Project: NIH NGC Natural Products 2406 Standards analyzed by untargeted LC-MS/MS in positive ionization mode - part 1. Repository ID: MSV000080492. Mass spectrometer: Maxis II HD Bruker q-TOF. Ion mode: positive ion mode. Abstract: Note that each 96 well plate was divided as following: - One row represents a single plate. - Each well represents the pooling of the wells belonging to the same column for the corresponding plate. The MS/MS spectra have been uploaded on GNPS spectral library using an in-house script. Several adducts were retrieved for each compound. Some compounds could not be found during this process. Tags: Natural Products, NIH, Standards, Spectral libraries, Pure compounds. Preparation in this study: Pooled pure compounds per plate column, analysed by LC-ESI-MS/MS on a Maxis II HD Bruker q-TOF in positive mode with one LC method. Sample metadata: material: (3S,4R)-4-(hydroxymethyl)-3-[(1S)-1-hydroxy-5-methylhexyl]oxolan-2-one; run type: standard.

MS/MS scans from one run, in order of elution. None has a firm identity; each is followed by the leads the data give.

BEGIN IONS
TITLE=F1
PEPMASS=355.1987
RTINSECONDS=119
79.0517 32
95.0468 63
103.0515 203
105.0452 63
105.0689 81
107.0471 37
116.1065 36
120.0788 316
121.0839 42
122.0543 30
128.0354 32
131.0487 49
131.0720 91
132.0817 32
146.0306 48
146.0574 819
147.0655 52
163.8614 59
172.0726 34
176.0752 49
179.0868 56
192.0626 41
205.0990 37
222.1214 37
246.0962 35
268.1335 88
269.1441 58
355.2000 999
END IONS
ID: The ion is C21H27N2O3+.

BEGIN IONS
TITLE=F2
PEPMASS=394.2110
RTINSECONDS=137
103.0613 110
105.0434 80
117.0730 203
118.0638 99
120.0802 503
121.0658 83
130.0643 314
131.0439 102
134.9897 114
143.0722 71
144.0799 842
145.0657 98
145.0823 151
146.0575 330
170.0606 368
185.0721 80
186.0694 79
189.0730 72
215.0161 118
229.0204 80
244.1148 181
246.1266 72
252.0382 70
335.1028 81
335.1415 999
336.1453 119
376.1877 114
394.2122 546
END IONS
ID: Ion formula probably C23H28N3O3+.
Peaks: 394.2122 = C23H28N3O3+ (precursor); 335.1415 = C20H19N2O3+ (C3H9N lost); 244.1148 = C18H14N+; 185.0721 = C11H9N2O+; 170.0606 = C11H8NO+; 146.0575 = C4H8N3O3+; 145.0657 = C10H9O+; 144.0799 = C10H10N+; 131.0439 = C4H7N2O3+; 130.0643 = C9H8N+; 121.0658 = C8H9O+; 120.0802 = C8H10N+; 118.0638 = C8H8N+; 105.0434 = C6H5N2+

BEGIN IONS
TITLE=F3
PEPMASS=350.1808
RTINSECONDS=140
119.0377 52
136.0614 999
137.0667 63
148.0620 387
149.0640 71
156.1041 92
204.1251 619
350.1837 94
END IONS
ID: Ion C16H24N5O4+, likely [M+H]+ of C16H23N5O4; structure open.
Peaks: 350.1837 = C16H24N5O4+ (precursor); 204.1251 = C10H14N5+
Structure candidates for C16H23N5O4 [M+H]+, most likely first: 0.11 CC(C)=CCNc1ncnc2c1ncn2C1OC(C)C(O)C(O)C1O (in silico); 0.89 other
